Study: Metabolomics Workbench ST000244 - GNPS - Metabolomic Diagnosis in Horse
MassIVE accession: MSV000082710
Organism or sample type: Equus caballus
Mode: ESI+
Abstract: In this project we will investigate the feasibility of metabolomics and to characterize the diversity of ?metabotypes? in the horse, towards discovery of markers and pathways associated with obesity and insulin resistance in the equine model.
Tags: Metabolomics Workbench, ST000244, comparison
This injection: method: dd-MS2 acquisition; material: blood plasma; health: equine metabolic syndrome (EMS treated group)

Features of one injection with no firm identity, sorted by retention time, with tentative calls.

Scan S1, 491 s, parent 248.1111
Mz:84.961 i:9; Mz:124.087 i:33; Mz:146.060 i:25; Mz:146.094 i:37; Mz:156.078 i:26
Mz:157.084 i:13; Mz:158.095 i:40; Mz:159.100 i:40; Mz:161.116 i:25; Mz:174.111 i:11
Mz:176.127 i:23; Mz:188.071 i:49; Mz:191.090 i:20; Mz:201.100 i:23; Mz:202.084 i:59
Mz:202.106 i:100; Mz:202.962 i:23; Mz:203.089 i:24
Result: Neutral losses: CH2O2 to 202.106, C2H2O3 to 174.111.

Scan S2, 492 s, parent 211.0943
Mz:74.956 i:3; Mz:84.961 i:3; Mz:86.957 i:4; Mz:86.965 i:3; Mz:88.953 i:32
Mz:106.964 i:5; Mz:111.042 i:3; Mz:123.042 i:100 ion:C5H8NaO2+; Mz:124.973 i:3; Mz:147.990 i:4
Mz:156.819 i:2; Mz:165.052 i:3; Mz:168.077 i:10; Mz:211.094 i:17 ion:precursor
Result: Likely formula C9H16O4 ([M+Na]+, ion C9H16NaO4+). Confidence 0.80.

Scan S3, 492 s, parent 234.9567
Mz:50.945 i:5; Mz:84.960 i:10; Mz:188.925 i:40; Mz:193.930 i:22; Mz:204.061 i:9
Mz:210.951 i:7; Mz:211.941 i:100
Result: Reads as inorganic or metal-containing ion. Confidence 0.80.

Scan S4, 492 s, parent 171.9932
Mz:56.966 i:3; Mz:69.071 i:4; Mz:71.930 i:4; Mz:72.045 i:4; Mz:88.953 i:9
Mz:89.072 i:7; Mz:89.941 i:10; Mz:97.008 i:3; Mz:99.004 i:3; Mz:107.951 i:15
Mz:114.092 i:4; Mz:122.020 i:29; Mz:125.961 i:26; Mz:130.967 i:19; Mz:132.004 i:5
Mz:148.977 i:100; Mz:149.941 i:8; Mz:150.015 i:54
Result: Reads as inorganic or metal-containing ion. Confidence 0.80.

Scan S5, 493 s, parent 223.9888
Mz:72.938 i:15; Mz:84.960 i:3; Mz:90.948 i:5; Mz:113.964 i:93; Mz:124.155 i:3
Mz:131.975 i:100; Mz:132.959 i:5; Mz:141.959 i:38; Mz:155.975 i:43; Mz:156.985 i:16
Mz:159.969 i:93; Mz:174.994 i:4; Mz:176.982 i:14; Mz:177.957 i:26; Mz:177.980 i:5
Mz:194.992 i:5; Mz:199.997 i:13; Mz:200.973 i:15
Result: Reads as inorganic or metal-containing ion. Confidence 0.80.

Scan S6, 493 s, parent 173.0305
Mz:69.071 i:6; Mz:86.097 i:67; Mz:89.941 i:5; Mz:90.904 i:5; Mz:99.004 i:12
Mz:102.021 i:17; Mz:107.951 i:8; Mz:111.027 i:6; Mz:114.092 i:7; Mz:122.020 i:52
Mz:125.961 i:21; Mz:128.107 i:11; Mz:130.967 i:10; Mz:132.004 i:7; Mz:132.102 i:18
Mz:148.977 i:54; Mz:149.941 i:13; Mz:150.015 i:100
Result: Reads as inorganic or metal-containing ion. A better scan would help confirm this. Confidence 0.78.

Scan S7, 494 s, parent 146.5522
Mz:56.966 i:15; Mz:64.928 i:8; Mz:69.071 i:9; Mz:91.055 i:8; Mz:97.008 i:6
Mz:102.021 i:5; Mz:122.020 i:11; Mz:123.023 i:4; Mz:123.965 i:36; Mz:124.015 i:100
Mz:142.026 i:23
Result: No confident match or formula.

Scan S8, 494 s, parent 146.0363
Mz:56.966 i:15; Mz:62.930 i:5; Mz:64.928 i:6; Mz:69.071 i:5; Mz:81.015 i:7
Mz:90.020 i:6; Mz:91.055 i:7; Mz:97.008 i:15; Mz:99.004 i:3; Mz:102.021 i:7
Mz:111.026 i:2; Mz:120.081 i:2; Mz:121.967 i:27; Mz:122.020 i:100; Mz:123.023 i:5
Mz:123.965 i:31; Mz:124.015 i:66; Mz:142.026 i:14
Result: Low-mass fragments fit 91.055 C7H7+, 69.071 C5H9+.

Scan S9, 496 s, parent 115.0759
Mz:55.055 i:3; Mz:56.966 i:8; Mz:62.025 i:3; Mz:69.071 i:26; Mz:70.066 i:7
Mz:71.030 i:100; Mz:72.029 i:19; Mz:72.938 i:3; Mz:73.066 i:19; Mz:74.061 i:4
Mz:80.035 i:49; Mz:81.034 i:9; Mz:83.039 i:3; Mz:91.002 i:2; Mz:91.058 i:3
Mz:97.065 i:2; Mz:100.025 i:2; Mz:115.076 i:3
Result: Likely formula C6H10O2 ([M+H]+, ion C6H11O2+). Much of the strong signal is not assigned to this ion.

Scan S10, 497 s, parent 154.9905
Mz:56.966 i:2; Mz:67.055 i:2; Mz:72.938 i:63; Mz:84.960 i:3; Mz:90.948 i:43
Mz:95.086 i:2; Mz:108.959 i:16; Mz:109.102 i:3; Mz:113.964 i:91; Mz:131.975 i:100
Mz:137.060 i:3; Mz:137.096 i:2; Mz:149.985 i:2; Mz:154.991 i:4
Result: Reads as inorganic or metal-containing ion. Confidence 0.80.

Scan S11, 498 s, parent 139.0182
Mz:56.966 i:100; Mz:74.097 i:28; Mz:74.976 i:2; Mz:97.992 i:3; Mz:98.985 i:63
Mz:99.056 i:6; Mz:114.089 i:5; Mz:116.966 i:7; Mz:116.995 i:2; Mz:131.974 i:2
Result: Reads as inorganic or metal-containing ion. Confidence 0.80.

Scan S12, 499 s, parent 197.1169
Mz:55.055 i:7 ion:C4H7+; Mz:72.938 i:15; Mz:90.948 i:9; Mz:93.070 i:8 ion:C7H9+; Mz:107.086 i:30 ion:C8H11+
Mz:113.964 i:42; Mz:125.060 i:34 ion:C7H9O2+; Mz:127.039 i:12 ion:C6H7O3+; Mz:131.974 i:38; Mz:133.101 i:29 ion:C10H13+
Mz:135.117 i:51 ion:C10H15+; Mz:137.060 i:45 ion:C8H9O2+; Mz:144.966 i:9; Mz:161.096 i:30 ion:C11H13O+; Mz:174.985 i:8
Mz:179.106 i:100 ion:C11H15O2+; Mz:180.110 i:9; Mz:197.117 i:67 ion:precursor
Result: [M+H]+ of C11H16O3; best candidate, uncertain: Loliolide, CC1(C)CC(O)CC2(C)OC(=O)C=C12. Confidence 0.58.
Structure candidates for C11H16O3 [M+H]+, most likely first: Loliolide, CC1(C)CC(O)CC2(C)OC(=O)C=C12, p=0.58; 9-ethyl-9-hydroxy-4-oxatricyclo[5.2.1.02,6]decan-3-one, CCC1(O)CC2CC1C1C(=O)OCC21, p=0.06; 9-ethyl-8-hydroxy-4-oxatricyclo[5.2.1.02,6]decan-3-one, CCC1C(O)C2CC1C1C(=O)OCC21, p=0.05; 8-ethyl-9-hydroxy-4-oxatricyclo[5.2.1.02,6]decan-3-one, CCC1C(O)C2CC1C1COC(=O)C21, p=0.05; 8-hydroxy-5,5-dimethyl-4-oxatricyclo[5.2.1.02,6]decan-3-one, CC1(C)OC(=O)C2C3CC(O)C(C3)C21, p=0.05; other, p=0.21

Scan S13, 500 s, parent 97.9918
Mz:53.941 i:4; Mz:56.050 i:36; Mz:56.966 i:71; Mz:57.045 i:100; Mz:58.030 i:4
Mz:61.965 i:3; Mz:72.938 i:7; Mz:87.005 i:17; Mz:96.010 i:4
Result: No confident match or formula.

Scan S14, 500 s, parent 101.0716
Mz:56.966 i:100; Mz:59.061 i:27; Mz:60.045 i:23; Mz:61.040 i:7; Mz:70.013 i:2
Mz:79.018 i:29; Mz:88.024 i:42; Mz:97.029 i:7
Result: Best ion formula, uncertain: C4H9N2O+. This spectrum alone may not be enough to confirm it. Much of the strong signal is not assigned to this ion.

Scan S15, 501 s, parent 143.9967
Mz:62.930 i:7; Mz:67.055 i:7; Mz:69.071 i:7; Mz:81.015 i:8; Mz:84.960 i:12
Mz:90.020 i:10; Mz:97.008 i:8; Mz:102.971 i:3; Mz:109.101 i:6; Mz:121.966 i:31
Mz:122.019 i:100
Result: Unassigned.

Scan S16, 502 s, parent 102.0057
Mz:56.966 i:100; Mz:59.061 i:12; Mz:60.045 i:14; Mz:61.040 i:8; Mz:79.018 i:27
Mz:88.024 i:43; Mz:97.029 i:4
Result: Unassigned.

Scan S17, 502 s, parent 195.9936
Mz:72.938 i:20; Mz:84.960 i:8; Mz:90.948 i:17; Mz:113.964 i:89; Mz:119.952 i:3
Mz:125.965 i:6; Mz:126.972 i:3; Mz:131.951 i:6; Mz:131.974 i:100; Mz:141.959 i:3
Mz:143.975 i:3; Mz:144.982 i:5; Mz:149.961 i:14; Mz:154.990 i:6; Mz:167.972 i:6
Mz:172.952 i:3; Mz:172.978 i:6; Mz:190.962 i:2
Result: Reads as inorganic or metal-containing ion. Confidence 0.80.

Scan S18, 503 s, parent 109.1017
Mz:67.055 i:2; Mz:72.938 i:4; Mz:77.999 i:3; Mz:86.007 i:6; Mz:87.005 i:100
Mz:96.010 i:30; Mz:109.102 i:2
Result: Best ion formula, uncertain: C8H13+. This spectrum alone may not be enough to confirm it. Much of the strong signal is not assigned to this ion.

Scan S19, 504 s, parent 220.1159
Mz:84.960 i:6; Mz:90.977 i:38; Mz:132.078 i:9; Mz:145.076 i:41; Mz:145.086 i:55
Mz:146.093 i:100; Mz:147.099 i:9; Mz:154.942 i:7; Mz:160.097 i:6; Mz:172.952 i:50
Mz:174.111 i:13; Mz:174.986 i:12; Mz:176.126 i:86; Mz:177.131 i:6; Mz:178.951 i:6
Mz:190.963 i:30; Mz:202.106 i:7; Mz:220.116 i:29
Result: Neutral losses: CO2 to 176.126, CH2O2 to 174.111.

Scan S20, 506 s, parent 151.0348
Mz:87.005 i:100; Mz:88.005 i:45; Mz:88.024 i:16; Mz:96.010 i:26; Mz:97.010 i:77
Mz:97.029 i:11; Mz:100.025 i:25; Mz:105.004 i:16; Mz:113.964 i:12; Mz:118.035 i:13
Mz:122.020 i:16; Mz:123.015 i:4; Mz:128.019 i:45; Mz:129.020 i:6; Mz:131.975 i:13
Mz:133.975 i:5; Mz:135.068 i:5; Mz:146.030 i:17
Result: Reads as magnesium adduct ion (MgC5H7N2O2+). Confidence 0.64.

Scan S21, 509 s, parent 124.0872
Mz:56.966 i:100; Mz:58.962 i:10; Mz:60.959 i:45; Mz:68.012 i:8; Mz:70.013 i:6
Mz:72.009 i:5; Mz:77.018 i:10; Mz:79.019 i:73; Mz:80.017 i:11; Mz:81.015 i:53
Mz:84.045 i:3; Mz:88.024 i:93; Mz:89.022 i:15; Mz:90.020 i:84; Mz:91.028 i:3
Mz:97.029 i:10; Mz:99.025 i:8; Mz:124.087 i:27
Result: Best ion formula, uncertain: C6H10N3+. A better scan would help confirm this. Much of the strong signal is not assigned to this ion.

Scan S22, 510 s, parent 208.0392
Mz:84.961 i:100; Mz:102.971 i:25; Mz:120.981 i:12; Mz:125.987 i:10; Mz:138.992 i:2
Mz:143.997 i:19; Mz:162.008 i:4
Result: Reads as calcium adduct ion (CaC7H10N3O2+). Confidence 0.80.

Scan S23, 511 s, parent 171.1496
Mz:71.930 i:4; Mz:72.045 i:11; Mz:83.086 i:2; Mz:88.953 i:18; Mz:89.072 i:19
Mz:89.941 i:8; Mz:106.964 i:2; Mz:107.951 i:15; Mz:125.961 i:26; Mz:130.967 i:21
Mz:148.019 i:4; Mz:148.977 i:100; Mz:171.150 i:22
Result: Best ion formula, uncertain: C9H19N2O+. Much of the strong signal is not assigned to this ion.

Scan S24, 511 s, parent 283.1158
Mz:56.966 i:11; Mz:73.029 i:4 ion:C3H5O2+; Mz:85.029 i:10 ion:C4H5O2+; Mz:97.029 i:42 ion:C5H5O2+; Mz:109.065 i:25 ion:C7H9O+
Mz:115.040 i:25 ion:C5H7O3+; Mz:125.020 i:4 ion:C4H6NaO3+; Mz:141.019 i:9 ion:C6H5O4+; Mz:154.124 i:5; Mz:174.992 i:5
Mz:189.008 i:10; Mz:209.079 i:100 ion:C9H14NaO4+; Mz:232.997 i:8; Mz:234.043 i:4; Mz:283.117 i:9 ion:precursor
Result: Likely formula C12H20O6 ([M+Na]+, ion C12H20NaO6+). Confidence 0.80.
Structure candidates for C12H20O6 [M+Na]+, most likely first: 1,2,3-tripropanoylglycerol, CCC(=O)OCC(COC(=O)CC)OC(=O)CC, p=0.45; 1-[2,3-bis(2-oxopropoxy)propoxy]propan-2-one, CC(=O)COCC(COCC(C)=O)OCC(C)=O, p=0.04; other, p=0.51

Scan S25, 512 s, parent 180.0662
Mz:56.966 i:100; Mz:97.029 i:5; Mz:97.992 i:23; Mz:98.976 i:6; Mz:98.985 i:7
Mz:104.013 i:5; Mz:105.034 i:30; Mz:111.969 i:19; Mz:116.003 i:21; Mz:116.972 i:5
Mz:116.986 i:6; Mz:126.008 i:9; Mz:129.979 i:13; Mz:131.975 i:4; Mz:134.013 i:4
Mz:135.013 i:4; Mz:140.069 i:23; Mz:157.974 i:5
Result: Best ion formula, uncertain: C9H10NO3+. Much of the strong signal is not assigned to this ion.
